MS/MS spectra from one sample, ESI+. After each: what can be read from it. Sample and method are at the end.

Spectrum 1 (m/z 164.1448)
picco 106.0660: 136 (C7H8N+ (loss of C4H10))
picco 106.0953: 62
picco 107.0798: 106
picco 113.8834: 98
picco 117.0591: 92
picco 120.0791: 106 (C8H10N+ (loss of C3H8))
picco 121.0928: 96
picco 122.0968: 84 (C8H12N+ (loss of C3H6))
picco 123.1017: 78
picco 132.0718: 48
picco 134.0967: 290 (C9H12N+ (loss of C2H6))
picco 135.1047: 1000
picco 136.0744: 76
picco 136.1084: 202
picco 145.0755: 58
picco 146.0957: 82
picco 147.1101: 98
picco 148.1127: 114 (C10H14N+ (loss of CH4))
picco 149.0281: 94
picco 149.0815: 110
picco 149.1186: 188
picco 150.1282: 114 (C10H16N+ (loss of CH2))
picco 162.1091: 116
Assignment: Likely formula C11H17N ([M+H]+, ion C11H18N+). A better scan would help confirm this. tR 8.5 min.

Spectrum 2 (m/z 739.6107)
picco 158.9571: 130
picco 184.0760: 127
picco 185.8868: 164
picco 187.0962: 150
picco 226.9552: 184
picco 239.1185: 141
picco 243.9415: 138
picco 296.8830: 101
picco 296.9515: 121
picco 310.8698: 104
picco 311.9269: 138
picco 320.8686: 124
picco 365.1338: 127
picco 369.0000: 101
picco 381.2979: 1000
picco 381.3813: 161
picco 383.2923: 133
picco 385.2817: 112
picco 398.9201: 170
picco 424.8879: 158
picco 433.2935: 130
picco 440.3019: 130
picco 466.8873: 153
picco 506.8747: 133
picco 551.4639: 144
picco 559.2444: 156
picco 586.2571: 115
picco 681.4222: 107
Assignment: Best ion formula, uncertain: C42H84NaO8+. A better scan would help confirm this. Much of the strong signal is not assigned to this ion. tR 8.5 min.

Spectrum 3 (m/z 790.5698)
picco 184.0732: 1000 (C5H15NO4P+)
picco 226.9481: 82
picco 264.9995: 56
picco 315.2640: 82
picco 327.1335: 87 (C16H24O5P+)
picco 365.9058: 76
picco 386.7867: 78
picco 390.2307: 67
picco 406.8287: 75
picco 429.3005: 62
picco 431.0837: 67
picco 433.2847: 62
picco 446.8820: 90
picco 450.8454: 57
picco 474.3037: 61
picco 548.8259: 71
picco 557.0669: 59
picco 575.4504: 73
picco 589.2672: 61
picco 590.4369: 64
picco 613.3986: 70
picco 641.7596: 75
picco 720.4977: 84 (C41H71NO7P+ (loss of CH10O3))
picco 732.5563: 73
picco 761.4594: 65
picco 773.5613: 68
picco 787.4219: 65
picco 788.6119: 56
Assignment: Best ion formula, uncertain: C42H81NO10P+. A better scan would help confirm this. tR 8.6 min.

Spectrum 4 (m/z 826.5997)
picco 104.1076: 111 (C5H14NO+)
picco 134.9988: 102
picco 184.0728: 1000 (C5H15NO4P+)
picco 185.0799: 89 (C9H13O4+)
picco 200.9547: 76
picco 226.9574: 90
picco 242.9272: 90
picco 353.9180: 83
picco 355.0308: 71
picco 372.9238: 106
picco 381.2906: 68
picco 385.2413: 68
picco 430.8968: 84
picco 469.8230: 73
picco 488.8584: 71
picco 527.3455: 84
picco 536.8112: 89
picco 568.8608: 68
picco 623.9058: 76
picco 624.9054: 81
picco 639.4915: 86 (C34H72O8P+ (loss of C12H13NO))
picco 648.8915: 84
picco 667.8665: 73
picco 728.8588: 98
picco 733.3035: 79
picco 809.5832: 75
picco 810.5937: 92
picco 826.5986: 90 (C46H85NO9P+ precursor)
Assignment: Probably PC 38:4;O, C46H84NO9P, as [M+H]+. tR 8.8 min.

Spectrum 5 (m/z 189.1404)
picco 107.0814: 103
picco 108.9014: 94
picco 120.0863: 103
picco 121.0894: 155
picco 132.0832: 103
picco 133.0731: 42
picco 134.0952: 1000 (C9H12N+ (loss of C3H5N))
picco 135.0975: 103
picco 148.1100: 139
picco 149.1180: 744
picco 149.1640: 115
picco 159.0700: 103
picco 160.0957: 129
picco 173.1013: 115
picco 174.1186: 106
picco 174.7863: 94
picco 189.1374: 338 (C12H17N2+ precursor)
Assignment: Best ion formula, uncertain: C12H17N2+. A better scan would help confirm this. tR 9.0 min.

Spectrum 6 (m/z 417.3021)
picco 104.1035: 61
picco 129.0785: 76
picco 134.1168: 95
picco 150.0957: 74
picco 151.1289: 82
picco 158.9664: 61
picco 167.1384: 79
picco 171.1163: 73
picco 179.1419: 61
picco 195.1340: 92 (C10H20NaO2+)
picco 224.0464: 84
picco 241.0261: 112
picco 262.8615: 52
picco 307.2230: 76
picco 332.2636: 51
picco 345.3034: 89 (C20H41O4+ (loss of C4HNa))
picco 349.2025: 80
picco 363.2872: 210
picco 365.2881: 57
picco 384.2104: 64
picco 385.2667: 1000 (C23H38NaO3+ (loss of CH4O))
picco 386.2672: 231
picco 387.2984: 76
picco 388.2943: 138
picco 390.8351: 54
picco 399.6540: 63
picco 415.2276: 63
picco 417.2972: 736 (C24H42NaO4+ precursor)
Assignment: Likely formula C24H42O4 ([M+Na]+, ion C24H42NaO4+). A better scan would help confirm this. tR 9.0 min.

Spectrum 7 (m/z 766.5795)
picco 158.9689: 66 (CH4O7P+)
picco 184.0720: 1000 (C5H15NO4P+)
picco 185.0739: 145
picco 186.0759: 51
picco 219.1052: 98
picco 226.9520: 73
picco 288.9356: 72
picco 294.9303: 61
picco 327.0064: 76
picco 336.9196: 63
picco 338.9500: 53
picco 359.2616: 74
picco 362.9185: 128
picco 370.1921: 69
picco 373.2232: 67
picco 378.9351: 60
picco 395.9150: 69
picco 417.2940: 91
picco 419.3620: 96
picco 427.9271: 77
picco 437.2193: 79
picco 537.6639: 54
picco 621.5165: 64
picco 646.7735: 51
picco 682.7757: 82
picco 699.2913: 60
picco 709.4905: 53
picco 766.5747: 149 (C44H81NO7P+ precursor)
Assignment: Best ion formula, uncertain: C44H81NO7P+. Class: Glycerophospholipids. tR 9.0 min.

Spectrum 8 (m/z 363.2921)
picco 95.0909: 146
picco 109.0622: 109
picco 111.0779: 112
picco 121.0995: 191 (C9H13+)
picco 123.0788: 771 (C8H11O+)
picco 123.1178: 112 (C9H15+)
picco 124.0851: 120
picco 135.0891: 140
picco 145.0985: 131
picco 149.1279: 124
picco 150.0277: 140
picco 151.1046: 112
picco 159.1097: 127
picco 163.1134: 112 (C11H15O+)
picco 165.1284: 240 (C11H17O+ (loss of C12H22O2))
picco 165.1608: 122
picco 169.0402: 112
picco 177.1618: 167 (C13H21+ (loss of C10H18O3))
picco 179.1433: 1000 (C12H19O+ (loss of C11H20O2))
picco 205.1338: 116
picco 205.1538: 122
picco 226.9605: 116
picco 263.1942: 120
picco 289.2101: 109
picco 290.2500: 109
picco 303.2701: 131 (C21H35O+ (loss of C2H4O2))
picco 307.2278: 294 (C19H31O3+ (loss of C4H8))
picco 363.2867: 232 (C23H39O3+ precursor)
Assignment: Best ion formula, uncertain: C23H39O3+. A better scan would help confirm this. tR 9.1 min.

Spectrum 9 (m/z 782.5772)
picco 158.9668: 50
picco 178.2178: 38
picco 184.0733: 1000 (C5H15NO4P+)
picco 185.0790: 74
picco 186.0791: 44
picco 192.1491: 50
picco 198.0812: 37
picco 226.9548: 45
picco 227.1287: 44 (C12H19O4+)
picco 341.1969: 36
picco 369.2402: 35
picco 378.9167: 57
picco 388.8517: 40
picco 403.3036: 44
picco 412.3301: 36
picco 423.9072: 54
picco 454.7919: 68
picco 457.3419: 36
picco 494.8218: 37
picco 508.7931: 46
picco 531.8942: 36
picco 593.8553: 36
picco 681.4883: 40
picco 764.5579: 148 (C44H79NO7P+ (loss of H2O))
picco 765.5546: 208
picco 767.5832: 56
picco 779.6334: 44
picco 780.5728: 40
Assignment: Probably PC 36:4, C44H80NO8P, as [M+H]+. tR 9.1 min.

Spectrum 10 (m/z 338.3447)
picco 93.0682: 177 (C7H9+)
picco 95.0854: 629 (C7H11+)
picco 97.0656: 202 (C6H9O+)
picco 97.0993: 531 (C7H13+)
picco 100.0748: 230 (C5H10NO+)
picco 100.1142: 199
picco 107.0828: 430
picco 109.1001: 573 (C8H13+)
picco 110.1000: 183
picco 111.0791: 719 (C7H11O+)
picco 111.1149: 329 (C8H15+)
picco 114.0896: 478 (C6H12NO+)
picco 114.1276: 267 (C7H16N+)
picco 121.1010: 1000 (C9H13+)
picco 123.1146: 287
picco 124.1060: 174
picco 125.0960: 281 (C8H13O+)
picco 128.1042: 351
picco 129.1046: 169
picco 135.1150: 888 (C10H15+)
picco 139.1080: 188
picco 149.1332: 396 (C11H17+ (loss of C11H27NO))
picco 157.1805: 174
picco 163.1465: 242 (C12H19+ (loss of C10H25NO))
picco 167.1402: 183
picco 177.1611: 177
picco 191.1721: 267
picco 295.1913: 177
Assignment: Likely formula C22H43NO ([M+H]+, ion C22H44NO+). Class: Fatty Acyls. tR 9.2 min.

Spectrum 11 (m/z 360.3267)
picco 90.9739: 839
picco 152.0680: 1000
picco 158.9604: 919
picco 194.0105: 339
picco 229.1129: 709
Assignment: Ion formula C22H43NNaO+; adduct and structure open. Another ion of the same compound would help confirm this. Much of the strong signal is not assigned to this ion. tR 9.2 min.

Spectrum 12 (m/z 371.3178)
picco 53.9061: 95
picco 66.8935: 189
picco 101.0590: 1000 (C5H9O2+)
picco 102.0610: 246
picco 107.9645: 112
picco 111.0426: 789 (C6H7O2+)
picco 112.0460: 117
picco 113.0458: 124
picco 129.0541: 930 (C6H9O3+)
picco 130.0598: 251
picco 132.8526: 152
picco 147.0616: 90
picco 184.8866: 129
picco 193.1188: 104
picco 256.9238: 82
picco 268.0046: 57
picco 290.1827: 109
picco 324.3283: 107
picco 352.3219: 90
picco 369.2596: 102
Assignment: [M+H]+ of C22H42O4; best candidate, uncertain: Di(2-ethylhexyl) adipate, CCCCC(CC)COC(=O)CCCCC(=O)OCC(CC)CCCC. tR 9.2 min.
Candidates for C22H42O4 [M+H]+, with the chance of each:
- Di(2-ethylhexyl) adipate, CCCCC(CC)COC(=O)CCCCC(=O)OCC(CC)CCCC (0.66)
- Dioctyl adipate, CCCCCCCCOC(=O)CCCCC(=O)OCCCCCCCC (0.08)
- none of these (0.26)

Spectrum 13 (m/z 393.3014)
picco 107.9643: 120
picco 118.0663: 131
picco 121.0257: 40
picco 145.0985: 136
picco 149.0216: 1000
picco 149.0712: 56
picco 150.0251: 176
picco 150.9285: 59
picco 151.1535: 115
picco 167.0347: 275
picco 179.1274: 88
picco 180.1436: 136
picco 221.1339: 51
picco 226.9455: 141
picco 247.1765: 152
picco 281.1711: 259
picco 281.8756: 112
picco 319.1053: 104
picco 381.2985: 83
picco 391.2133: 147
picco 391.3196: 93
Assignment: Ion formula C22H42NaO4+; adduct and structure open. A better scan would help confirm this. tR 9.2 min.

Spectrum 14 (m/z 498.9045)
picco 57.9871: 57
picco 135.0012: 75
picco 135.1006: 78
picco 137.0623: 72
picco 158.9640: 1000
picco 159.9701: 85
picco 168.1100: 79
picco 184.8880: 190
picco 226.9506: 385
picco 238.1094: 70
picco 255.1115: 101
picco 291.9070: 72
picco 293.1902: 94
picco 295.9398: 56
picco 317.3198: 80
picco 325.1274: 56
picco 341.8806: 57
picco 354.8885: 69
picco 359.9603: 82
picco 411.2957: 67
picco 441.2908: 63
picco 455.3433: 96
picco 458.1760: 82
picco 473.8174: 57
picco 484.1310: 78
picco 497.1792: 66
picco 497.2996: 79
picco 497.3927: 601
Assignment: Likely inorganic or metal-containing ion. A better scan would help confirm this. tR 9.9 min.

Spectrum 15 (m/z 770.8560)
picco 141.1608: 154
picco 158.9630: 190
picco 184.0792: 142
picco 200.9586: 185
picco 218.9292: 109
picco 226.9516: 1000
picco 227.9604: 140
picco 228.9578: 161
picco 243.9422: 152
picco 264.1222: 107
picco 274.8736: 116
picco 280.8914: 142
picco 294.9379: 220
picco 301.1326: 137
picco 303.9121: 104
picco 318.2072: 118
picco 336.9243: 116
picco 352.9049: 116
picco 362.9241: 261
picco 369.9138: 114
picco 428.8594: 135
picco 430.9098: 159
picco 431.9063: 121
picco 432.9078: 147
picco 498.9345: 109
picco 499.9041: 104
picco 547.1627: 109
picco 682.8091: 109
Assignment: Likely salt cluster ion: C11H7O18F6Na10+. A better scan would help confirm this. tR 10.0 min.

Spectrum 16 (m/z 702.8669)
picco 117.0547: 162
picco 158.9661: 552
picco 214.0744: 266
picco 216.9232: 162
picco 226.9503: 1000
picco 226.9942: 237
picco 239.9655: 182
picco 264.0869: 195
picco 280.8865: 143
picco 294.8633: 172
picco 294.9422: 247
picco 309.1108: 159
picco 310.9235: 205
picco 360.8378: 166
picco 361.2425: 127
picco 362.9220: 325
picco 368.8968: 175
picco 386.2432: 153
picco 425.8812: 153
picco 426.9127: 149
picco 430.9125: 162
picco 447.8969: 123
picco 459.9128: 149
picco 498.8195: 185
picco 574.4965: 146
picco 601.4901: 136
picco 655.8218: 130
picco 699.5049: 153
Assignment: Likely salt cluster ion: C7H14O21P2Na9+. A better scan would help confirm this. tR 10.0 min.

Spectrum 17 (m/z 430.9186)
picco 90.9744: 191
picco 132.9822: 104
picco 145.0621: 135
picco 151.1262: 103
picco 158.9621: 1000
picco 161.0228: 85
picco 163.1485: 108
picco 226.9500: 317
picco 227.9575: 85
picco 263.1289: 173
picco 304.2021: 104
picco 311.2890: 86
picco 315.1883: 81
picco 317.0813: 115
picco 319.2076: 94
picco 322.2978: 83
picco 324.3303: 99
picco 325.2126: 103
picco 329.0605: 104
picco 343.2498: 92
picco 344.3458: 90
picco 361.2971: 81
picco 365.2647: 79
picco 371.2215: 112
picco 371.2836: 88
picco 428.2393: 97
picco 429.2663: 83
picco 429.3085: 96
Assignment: Likely inorganic or metal-containing ion. A better scan would help confirm this. tR 10.1 min.

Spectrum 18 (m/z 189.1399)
picco 91.0588: 94
picco 98.9640: 69
picco 102.9534: 68
picco 106.0638: 71 (C7H8N+ (loss of C5H9N))
picco 106.9058: 126
picco 108.9028: 91
picco 117.0561: 87
picco 121.0865: 112
picco 133.0975: 112
picco 134.0967: 1000 (C9H12N+ (loss of C3H5N))
picco 134.1258: 55
picco 134.1788: 46
picco 135.1000: 103
picco 144.0763: 91
picco 145.0765: 109 (C9H9N2+ (loss of C3H8))
picco 146.1259: 48
picco 148.1101: 128 (C10H14N+ (loss of C2H3N))
picco 148.9032: 59
picco 149.1185: 643
picco 150.1205: 206
picco 150.1613: 44
picco 158.0991: 128
picco 159.0922: 84 (C10H11N2+ (loss of C2H6))
picco 160.0948: 101
picco 171.0795: 62
picco 173.1028: 85
picco 174.0940: 80
picco 174.1281: 153
Assignment: Ion formula C12H17N2+; adduct and structure open. A better scan would help confirm this. tR 10.1 min.

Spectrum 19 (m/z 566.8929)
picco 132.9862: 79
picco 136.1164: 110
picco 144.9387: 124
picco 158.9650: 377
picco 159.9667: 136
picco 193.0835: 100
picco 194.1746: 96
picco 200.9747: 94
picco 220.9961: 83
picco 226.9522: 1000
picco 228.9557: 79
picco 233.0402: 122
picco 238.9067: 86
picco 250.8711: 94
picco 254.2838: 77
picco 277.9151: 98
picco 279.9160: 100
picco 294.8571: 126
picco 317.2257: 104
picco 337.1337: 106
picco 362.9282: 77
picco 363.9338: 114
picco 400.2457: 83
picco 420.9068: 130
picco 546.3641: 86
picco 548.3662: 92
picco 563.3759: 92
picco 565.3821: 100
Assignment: Likely inorganic or metal-containing ion. A better scan would help confirm this. tR 10.1 min.

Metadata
Organism: Acropora yongei
Instrument: maXis
Extract: 70% methanol
Method: C18 UPLC, positive ESI, maXis Q-TOF
Material: coral tissue extract
Study: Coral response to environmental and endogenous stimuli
